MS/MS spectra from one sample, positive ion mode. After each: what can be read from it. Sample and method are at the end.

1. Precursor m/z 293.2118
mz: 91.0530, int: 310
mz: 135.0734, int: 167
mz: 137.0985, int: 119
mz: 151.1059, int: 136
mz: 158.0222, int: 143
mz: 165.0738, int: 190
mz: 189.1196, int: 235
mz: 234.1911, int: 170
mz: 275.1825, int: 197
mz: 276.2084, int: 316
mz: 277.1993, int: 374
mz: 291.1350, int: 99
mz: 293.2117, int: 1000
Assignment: Ion formula probably C18H29O3+. This scan alone may not settle the call. tR 519 s.

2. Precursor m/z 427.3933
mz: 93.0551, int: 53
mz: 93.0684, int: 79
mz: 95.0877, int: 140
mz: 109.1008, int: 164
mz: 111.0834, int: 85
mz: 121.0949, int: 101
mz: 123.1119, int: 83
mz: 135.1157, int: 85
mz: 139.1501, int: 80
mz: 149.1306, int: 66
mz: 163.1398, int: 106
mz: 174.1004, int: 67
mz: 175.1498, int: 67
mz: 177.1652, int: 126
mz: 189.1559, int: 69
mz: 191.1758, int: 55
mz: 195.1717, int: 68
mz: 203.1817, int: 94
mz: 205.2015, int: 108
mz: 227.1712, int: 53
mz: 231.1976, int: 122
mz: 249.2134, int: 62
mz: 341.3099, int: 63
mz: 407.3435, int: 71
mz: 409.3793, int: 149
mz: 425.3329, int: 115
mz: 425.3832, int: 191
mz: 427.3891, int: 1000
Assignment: Ion formula probably C30H51O+. tR 521 s.

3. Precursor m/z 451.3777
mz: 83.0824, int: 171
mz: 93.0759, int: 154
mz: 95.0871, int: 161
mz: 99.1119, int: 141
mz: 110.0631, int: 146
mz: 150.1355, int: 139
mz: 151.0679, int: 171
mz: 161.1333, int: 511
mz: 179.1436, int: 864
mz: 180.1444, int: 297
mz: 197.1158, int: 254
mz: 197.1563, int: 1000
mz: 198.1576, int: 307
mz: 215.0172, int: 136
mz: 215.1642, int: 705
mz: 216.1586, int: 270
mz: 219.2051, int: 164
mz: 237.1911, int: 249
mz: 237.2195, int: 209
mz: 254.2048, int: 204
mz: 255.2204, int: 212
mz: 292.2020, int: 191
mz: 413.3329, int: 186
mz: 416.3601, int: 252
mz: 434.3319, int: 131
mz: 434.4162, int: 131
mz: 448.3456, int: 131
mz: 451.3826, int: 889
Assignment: Ion formula probably C28H51O4+. This scan alone may not settle the call. Much of the strong signal is not assigned to this ion. tR 521 s.

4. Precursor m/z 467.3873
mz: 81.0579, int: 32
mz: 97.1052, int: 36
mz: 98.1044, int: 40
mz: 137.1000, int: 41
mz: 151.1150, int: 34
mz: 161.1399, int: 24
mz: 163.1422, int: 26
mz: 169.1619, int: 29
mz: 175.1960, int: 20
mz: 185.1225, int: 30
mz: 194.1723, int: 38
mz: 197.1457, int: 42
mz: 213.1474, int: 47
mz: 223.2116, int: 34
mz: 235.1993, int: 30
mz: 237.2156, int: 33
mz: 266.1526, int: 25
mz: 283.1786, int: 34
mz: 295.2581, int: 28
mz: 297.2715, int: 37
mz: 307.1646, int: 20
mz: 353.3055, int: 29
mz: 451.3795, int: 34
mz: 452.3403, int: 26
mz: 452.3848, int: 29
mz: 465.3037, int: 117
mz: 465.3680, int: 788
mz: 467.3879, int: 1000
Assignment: Composition C30H52NaO2+; not identified further. Another ion of the same compound would help confirm this. tR 522 s.

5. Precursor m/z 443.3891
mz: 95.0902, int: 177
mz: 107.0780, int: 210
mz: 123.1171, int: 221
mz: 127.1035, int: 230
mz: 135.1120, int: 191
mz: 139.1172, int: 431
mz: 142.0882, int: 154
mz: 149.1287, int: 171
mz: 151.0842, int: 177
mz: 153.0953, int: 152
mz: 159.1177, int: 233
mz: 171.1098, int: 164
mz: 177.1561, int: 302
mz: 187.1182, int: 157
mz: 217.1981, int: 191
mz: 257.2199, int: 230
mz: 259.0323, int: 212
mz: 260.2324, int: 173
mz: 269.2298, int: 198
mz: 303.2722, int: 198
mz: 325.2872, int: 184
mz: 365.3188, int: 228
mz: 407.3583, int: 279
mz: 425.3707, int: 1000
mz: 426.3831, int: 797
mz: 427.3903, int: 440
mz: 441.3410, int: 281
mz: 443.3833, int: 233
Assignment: Ion formula probably C30H51O2+. This scan alone may not settle the call. Much of the strong signal is not assigned to this ion. tR 524 s.

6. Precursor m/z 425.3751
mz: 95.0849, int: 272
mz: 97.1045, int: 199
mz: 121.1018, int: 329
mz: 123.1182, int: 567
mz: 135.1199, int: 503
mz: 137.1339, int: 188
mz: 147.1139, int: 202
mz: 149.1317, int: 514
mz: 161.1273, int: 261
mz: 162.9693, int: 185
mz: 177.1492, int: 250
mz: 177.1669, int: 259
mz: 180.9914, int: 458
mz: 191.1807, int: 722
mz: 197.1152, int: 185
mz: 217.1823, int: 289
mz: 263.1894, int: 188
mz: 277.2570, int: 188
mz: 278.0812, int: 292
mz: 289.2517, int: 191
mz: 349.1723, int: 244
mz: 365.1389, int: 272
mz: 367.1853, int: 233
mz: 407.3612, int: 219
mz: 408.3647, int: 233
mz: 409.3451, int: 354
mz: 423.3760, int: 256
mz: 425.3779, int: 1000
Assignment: Composition C30H49O+; not identified further. Much of the strong signal is not assigned to this ion. tR 524 s.

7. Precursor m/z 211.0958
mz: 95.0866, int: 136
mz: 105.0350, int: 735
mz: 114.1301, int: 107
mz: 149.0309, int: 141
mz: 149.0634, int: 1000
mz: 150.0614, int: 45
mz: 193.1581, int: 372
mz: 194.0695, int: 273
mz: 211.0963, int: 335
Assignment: Ion formula probably C11H15O4+. tR 524 s.

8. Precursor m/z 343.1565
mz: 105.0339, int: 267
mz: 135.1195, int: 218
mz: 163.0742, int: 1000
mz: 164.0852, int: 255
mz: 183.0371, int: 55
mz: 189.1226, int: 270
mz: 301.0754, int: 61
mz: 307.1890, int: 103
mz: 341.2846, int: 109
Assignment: [M+H]+ of C20H22O5; best candidate, uncertain: Di(propylene glycol) dibenzoate, CC(COCC(C)OC(=O)c1ccccc1)OC(=O)c1ccccc1. This scan alone may not settle the call. Estimated probability 0.52. tR 525 s.
Structure candidates for C20H22O5 [M+H]+, most likely first: Di(propylene glycol) dibenzoate, CC(COCC(C)OC(=O)c1ccccc1)OC(=O)c1ccccc1 52%; 3-(3-benzoyloxypropoxy)propyl benzoate, O=C(OCCCOCCCOC(=O)c1ccccc1)c1ccccc1 10%; 2-(2-benzoyloxypropoxy)propyl benzoate, CC(COC(=O)c1ccccc1)OCC(C)OC(=O)c1ccccc1 9%; 3-(2-benzoyloxypropoxy)propyl benzoate, CC(COCCCOC(=O)c1ccccc1)OC(=O)c1ccccc1 6%; something else 23%
Assigned peaks: m/z 105.0339 C7H5O+; m/z 163.0742 C10H11O2+ loss of C10H12O3

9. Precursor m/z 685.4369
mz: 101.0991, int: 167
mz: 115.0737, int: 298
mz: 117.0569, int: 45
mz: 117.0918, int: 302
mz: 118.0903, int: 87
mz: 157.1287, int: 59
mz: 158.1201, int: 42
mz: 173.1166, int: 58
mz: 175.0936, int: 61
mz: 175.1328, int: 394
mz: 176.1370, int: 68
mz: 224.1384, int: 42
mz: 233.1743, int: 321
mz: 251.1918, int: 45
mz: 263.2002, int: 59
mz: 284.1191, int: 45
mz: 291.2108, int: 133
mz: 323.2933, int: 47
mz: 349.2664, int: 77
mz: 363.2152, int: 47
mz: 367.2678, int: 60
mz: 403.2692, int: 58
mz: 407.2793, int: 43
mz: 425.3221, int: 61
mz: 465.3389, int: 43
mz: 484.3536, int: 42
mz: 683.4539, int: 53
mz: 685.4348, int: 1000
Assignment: Ion formula probably C42H63NaO4P+. Another ion of the same compound would help confirm this. tR 527 s.

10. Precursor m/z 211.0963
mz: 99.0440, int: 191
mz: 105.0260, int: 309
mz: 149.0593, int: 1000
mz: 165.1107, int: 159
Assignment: Likely formula C11H14O4 ([M+H]+, ion C11H15O4+). Estimated probability 0.72. tR 528 s.
Structure candidates for C11H14O4 [M+H]+, most likely first: 2-(2-Hydroxyethoxy)ethyl benzoate, O=C(OCCOCCO)c1ccccc1 26%; 2-hydroxyethyl 4-ethoxybenzoate, CCOc1ccc(C(=O)OCCO)cc1 (in silico) 3%; something else 71%
Assigned peaks: m/z 99.0440 C5H7O2+ loss of C6H8O2; m/z 149.0593 C9H9O2+ loss of C2H6O2

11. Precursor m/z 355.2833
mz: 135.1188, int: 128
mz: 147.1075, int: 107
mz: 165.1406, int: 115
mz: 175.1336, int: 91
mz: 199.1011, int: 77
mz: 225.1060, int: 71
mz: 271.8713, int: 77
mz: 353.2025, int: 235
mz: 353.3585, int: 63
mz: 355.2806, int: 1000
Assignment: Ion formula probably C21H39O4+. This scan alone may not settle the call. tR 530 s.

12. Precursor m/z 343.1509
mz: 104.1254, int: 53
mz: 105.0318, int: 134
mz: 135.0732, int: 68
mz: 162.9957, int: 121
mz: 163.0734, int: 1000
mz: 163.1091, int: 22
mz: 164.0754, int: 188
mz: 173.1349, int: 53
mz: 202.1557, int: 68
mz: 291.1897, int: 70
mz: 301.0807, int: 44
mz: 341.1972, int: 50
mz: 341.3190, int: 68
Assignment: Composition C20H23O5+; not identified further. This scan alone may not settle the call. Much of the strong signal is not assigned to this ion. tR 531 s.

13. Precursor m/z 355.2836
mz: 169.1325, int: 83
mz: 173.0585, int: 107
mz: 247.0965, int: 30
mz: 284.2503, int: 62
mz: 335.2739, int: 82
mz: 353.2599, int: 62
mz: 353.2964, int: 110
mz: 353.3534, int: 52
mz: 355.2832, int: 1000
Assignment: Ion formula probably C21H39O4+. This scan alone may not settle the call. tR 532 s.

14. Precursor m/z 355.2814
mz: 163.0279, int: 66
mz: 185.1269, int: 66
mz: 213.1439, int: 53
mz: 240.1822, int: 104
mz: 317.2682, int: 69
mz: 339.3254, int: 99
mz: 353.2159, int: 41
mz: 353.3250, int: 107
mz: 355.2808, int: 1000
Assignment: Ion formula probably C21H39O4+. This scan alone may not settle the call. tR 533 s.

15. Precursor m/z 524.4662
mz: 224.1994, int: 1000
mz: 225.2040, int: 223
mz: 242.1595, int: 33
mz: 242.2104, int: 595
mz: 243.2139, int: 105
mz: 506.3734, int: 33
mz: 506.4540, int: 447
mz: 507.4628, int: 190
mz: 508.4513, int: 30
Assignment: Likely formula C32H61NO4 ([M+H]+, ion C32H62NO4+). Estimated probability 0.75. tR 535 s.
Assigned peaks: m/z 224.1994 C14H26NO+; m/z 242.2104 C14H28NO2+; m/z 506.4540 C32H60NO3+ loss of H2O

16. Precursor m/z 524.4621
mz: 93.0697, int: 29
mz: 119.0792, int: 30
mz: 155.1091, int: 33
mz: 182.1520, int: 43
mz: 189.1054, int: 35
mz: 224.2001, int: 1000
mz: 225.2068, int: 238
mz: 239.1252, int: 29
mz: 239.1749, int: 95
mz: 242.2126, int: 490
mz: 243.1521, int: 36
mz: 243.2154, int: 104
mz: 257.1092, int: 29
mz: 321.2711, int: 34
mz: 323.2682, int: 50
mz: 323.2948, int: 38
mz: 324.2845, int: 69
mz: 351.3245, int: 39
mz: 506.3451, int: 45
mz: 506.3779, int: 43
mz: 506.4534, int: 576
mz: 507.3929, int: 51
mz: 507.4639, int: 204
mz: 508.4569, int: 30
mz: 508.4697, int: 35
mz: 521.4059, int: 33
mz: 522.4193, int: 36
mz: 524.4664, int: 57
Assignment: Likely the lipid Cer 32:2;O3 (C32H61NO4, [M+H]+). Estimated probability 0.74. tR 536 s.
Assigned peaks: m/z 182.1520 C11H20NO+; m/z 224.2001 C14H26NO+; m/z 242.2126 C14H28NO2+; m/z 506.4534 C32H60NO3+ loss of H2O; m/z 524.4664 C32H62NO4+ (precursor)

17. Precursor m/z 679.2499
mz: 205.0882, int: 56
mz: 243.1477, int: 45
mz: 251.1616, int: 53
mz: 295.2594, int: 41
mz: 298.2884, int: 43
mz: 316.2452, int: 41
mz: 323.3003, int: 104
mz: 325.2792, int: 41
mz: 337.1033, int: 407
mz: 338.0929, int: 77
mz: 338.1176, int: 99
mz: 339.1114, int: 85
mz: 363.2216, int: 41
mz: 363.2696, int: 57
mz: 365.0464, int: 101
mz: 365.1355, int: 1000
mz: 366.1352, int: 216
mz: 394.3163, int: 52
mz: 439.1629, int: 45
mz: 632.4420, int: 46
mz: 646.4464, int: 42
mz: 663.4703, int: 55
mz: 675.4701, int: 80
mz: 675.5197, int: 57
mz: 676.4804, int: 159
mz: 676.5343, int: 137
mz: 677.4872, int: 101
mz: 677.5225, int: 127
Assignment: Formula candidates: C40H39O10+ (score 0.26, explains 58%). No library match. tR 537 s.

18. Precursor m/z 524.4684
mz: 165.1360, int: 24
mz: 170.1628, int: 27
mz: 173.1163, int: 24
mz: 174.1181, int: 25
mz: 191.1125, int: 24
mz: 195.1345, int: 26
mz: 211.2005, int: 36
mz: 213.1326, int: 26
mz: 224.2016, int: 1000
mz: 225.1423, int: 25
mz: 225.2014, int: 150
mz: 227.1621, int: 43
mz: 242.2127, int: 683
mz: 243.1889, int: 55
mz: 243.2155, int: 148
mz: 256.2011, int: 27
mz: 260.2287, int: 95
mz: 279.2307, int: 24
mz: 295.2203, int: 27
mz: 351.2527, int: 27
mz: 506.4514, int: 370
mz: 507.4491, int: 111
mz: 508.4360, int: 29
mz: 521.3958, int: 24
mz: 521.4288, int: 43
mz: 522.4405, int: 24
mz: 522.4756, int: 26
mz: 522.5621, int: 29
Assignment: Likely formula C32H61NO4 ([M+H]+, ion C32H62NO4+). Estimated probability 0.73. tR 538 s.
Assigned peaks: m/z 224.2016 C14H26NO+; m/z 227.1621 C13H23O3+; m/z 242.2127 C14H28NO2+; m/z 506.4514 C32H60NO3+ loss of H2O

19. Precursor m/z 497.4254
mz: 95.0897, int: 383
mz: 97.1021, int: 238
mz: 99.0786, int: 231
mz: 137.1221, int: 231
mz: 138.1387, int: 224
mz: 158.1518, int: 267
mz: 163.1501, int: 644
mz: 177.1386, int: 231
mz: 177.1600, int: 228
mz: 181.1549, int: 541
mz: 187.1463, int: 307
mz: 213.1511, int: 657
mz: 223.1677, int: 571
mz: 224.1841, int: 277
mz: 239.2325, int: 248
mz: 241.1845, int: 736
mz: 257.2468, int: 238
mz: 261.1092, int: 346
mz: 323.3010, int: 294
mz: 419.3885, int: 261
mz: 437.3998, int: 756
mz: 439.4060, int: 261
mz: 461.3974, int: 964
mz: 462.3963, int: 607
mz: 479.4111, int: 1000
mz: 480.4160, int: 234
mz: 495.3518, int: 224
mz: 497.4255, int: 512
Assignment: Small ions: 97.1021 C7H13+. No confident formula. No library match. tR 539 s.

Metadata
Organism: Homo sapiens
MS platform: maXis
Preparation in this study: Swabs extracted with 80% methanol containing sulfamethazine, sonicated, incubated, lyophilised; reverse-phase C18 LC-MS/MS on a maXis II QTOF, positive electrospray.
Treatment: decomposition of donor body outdoors
Extract: 80% methanol
Method: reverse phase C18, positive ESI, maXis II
Material: skin swab
Clinical group: deceased
Project: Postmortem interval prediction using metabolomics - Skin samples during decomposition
